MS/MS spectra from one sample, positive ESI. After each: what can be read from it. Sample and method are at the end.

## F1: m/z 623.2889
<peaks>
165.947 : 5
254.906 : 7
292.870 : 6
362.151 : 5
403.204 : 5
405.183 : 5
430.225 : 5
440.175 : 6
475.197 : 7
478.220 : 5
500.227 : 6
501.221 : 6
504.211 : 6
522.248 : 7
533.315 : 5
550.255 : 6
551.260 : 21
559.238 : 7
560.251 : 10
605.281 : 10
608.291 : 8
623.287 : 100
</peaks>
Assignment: Tentative composition C36H39N4O6+. This scan alone may not settle the call. Observed at 9.7 min.
Peak assignments: 405.183 = C29H25O2+ | 478.220 = C28H32NO6+ loss of C8H7N3 | 504.211 = C28H30N3O6+ loss of C8H9N | 550.255 = C35H36NO5+ loss of CH3N3O | 551.260 = C33H35N4O4+ loss of C3H4O2 | 560.251 = C35H34N3O4+ loss of CH5NO2 | 623.287 = C36H39N4O6+ (precursor)
Structure candidates for C36H38N4O6 [M+H]+, most likely first: COC(=O)CCC1=C(C)c2cc3[nH]c(cc4[nH]c(cc5nc(cc1n2)C(CCC(=O)OC)=C5C)c(C1CO1)c4C)c(C1CO1)c3C: 0.09 | C=Cc1c2[nH]c(c1C)C=C1NC(=C3c4[nH]c(c(C)c4C(=O)C3C(=O)OC)C=c3[nH]c(c(C=O)c3CC)=C2)C(CCC(=O)OC)C1C: 0.05 | none of these: 0.86

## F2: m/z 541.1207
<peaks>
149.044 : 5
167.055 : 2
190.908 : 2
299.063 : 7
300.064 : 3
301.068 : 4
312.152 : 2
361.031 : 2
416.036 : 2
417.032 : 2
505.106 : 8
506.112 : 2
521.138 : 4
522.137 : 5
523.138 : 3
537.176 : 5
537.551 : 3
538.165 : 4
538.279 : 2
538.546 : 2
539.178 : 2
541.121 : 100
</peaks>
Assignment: Not annotated. Observed at 13.6 min.

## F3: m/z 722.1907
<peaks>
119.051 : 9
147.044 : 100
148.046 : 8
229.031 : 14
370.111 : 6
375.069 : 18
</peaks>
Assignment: Ion C32H36NO18+, likely [2M+NH4]+ of C16H16O9; structure open. Another ion of the same compound would help confirm this. Observed at 2.9 min.
Peak assignments: 147.044 = C9H7O2+ | 370.111 = C16H20NO9+ | 375.069 = C18H15O9+

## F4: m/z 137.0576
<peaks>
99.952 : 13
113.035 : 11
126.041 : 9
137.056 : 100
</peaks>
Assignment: Tentative composition C6H10NaO2+. Another ion of the same compound would help confirm this. Observed at 1.1 min.

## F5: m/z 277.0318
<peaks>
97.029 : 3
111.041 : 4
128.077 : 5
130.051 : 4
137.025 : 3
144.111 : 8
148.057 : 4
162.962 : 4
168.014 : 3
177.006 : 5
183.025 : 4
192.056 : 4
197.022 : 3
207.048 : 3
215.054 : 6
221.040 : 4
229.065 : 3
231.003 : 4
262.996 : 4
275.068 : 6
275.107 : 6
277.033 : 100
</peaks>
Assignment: Unknown. Observed at 0.3 min.

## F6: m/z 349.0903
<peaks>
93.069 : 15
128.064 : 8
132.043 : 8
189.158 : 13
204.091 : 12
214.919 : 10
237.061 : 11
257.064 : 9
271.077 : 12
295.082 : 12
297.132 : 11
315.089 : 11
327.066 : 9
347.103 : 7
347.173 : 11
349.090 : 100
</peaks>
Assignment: Tentative composition C15H18NaO8+. This scan alone may not settle the call. Observed at 1.5 min.

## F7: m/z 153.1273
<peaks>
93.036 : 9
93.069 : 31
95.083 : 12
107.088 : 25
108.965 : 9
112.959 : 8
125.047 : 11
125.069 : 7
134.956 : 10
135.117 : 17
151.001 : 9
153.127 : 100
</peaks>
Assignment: Ion C10H17O+, likely [M+H]+ of C10H16O; structure open. Observed at 3.9 min.

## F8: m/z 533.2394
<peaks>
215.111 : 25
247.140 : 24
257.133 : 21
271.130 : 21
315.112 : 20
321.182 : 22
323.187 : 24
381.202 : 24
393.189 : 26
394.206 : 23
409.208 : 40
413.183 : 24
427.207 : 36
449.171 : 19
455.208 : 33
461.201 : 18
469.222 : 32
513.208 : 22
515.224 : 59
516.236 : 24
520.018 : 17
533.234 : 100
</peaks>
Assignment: Tentative composition C28H37O10+. This scan alone may not settle the call. Observed at 3.5 min.

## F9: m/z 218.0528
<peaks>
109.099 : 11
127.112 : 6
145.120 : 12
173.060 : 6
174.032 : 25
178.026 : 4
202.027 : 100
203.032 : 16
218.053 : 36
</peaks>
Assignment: Ion C12H9O4+, likely [M+H]+ of C12H8O4; structure open. What was isolated is the M+1 isotope of that ion. Observed at 4.3 min.

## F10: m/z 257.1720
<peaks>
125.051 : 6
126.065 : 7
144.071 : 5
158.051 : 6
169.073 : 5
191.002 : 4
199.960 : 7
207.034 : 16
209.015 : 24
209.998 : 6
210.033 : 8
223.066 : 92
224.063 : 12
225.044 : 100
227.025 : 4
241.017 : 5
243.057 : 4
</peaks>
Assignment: Reads as siloxane background ion. Observed at 4.8 min.

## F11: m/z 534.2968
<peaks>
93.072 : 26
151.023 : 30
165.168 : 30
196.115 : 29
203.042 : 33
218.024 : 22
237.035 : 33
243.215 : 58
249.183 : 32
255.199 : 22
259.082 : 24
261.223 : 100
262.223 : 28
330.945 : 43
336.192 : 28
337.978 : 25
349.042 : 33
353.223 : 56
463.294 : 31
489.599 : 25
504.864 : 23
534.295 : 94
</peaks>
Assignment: Not annotated. Observed at 6.9 min.

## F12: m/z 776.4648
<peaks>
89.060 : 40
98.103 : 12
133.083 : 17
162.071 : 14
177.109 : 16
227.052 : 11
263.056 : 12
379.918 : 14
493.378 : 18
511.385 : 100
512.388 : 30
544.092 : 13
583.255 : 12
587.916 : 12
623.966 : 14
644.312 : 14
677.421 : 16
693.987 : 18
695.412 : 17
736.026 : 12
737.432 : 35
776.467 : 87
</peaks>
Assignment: No annotation. Observed at 4.8 min.

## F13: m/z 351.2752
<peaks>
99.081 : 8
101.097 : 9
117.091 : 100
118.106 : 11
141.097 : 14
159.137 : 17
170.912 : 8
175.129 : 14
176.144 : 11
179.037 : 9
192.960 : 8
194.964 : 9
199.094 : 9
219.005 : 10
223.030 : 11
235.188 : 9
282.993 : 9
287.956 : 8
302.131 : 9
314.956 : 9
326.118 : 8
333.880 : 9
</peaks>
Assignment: Ion C18H39O6+, likely [M+H]+ of C18H38O6; structure open. This scan alone may not settle the call. Observed at 5.3 min.
Peak assignments: 99.081 = C6H11O+ | 101.097 = C6H13O+ | 117.091 = C6H13O2+ | 159.137 = C9H19O2+ loss of C9H20O4 | 235.188 = C12H27O4+ loss of C6H12O2
Structure candidates for C18H38O6 [M+H]+, most likely first: CCCOC(C)COC(C)COC(C)COC(C)COC(C)CO: 0.17 | CC(C)OC(C)COC(C)COC(C)COC(C)COC(C)CO: 0.13 | CCCOCC(C)OCC(C)OCC(C)OCC(C)OCC(C)O: 0.10 | none of these: 0.60

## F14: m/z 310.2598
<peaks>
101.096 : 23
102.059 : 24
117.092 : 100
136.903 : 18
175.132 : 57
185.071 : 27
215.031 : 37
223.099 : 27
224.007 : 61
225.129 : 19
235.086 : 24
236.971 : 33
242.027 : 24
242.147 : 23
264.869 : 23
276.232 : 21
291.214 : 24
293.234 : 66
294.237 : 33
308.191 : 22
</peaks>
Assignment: The ion is C15H36NO5+. This scan alone may not settle the call. Observed at 4.6 min.

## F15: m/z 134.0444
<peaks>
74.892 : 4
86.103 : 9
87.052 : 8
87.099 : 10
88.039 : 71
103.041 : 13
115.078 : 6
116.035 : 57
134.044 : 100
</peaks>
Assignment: The ion is C4H8NO4+. This scan alone may not settle the call. Observed at 0.3 min.

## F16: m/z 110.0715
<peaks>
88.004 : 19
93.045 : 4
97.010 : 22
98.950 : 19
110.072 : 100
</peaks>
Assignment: Tentative composition C5H8N3+. Observed at 14.6 min.

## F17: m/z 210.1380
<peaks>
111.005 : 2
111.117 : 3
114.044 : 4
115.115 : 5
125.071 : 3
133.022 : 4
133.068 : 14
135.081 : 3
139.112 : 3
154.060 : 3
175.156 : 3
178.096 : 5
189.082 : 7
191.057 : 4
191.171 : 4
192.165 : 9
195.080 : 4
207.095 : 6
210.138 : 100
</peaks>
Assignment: Unknown. Observed at 3.9 min.

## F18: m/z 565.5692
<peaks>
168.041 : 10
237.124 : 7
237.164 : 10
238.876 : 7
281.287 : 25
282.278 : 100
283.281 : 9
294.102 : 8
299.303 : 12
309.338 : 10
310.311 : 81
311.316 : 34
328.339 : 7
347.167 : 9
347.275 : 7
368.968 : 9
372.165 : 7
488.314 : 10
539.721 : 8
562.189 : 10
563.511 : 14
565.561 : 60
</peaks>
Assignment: [M+H]+ of C36H72N2O2; probably N-[2-(hexadecanoylamino)ethyl]octadecanamide, CCCCCCCCCCCCCCCCCC(=O)NCCNC(=O)CCCCCCCCCCCCCCC or a near isomer. Likely class: Fatty Acyls. This scan alone may not settle the call. Observed at 11.6 min.
Peak assignments: 282.278 = C18H36NO+ | 299.303 = C18H39N2O+ | 310.311 = C20H40NO+ | 565.561 = C36H73N2O2+ (precursor)
Structure candidates for C36H72N2O2 [M+H]+, most likely first: N-[2-(hexadecanoylamino)ethyl]octadecanamide, CCCCCCCCCCCCCCCCCC(=O)NCCNC(=O)CCCCCCCCCCCCCCC: 0.74 | none of these: 0.26

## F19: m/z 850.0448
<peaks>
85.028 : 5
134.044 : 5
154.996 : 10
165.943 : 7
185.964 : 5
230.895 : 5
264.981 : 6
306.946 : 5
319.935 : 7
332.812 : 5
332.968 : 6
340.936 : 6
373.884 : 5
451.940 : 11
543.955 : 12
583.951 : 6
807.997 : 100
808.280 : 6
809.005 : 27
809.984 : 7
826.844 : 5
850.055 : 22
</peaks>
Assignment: Precursor loses C3H6 to 807.997. Observed at 0.4 min.

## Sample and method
Source: Citrus medica
Instrument: maXis 4G
Sample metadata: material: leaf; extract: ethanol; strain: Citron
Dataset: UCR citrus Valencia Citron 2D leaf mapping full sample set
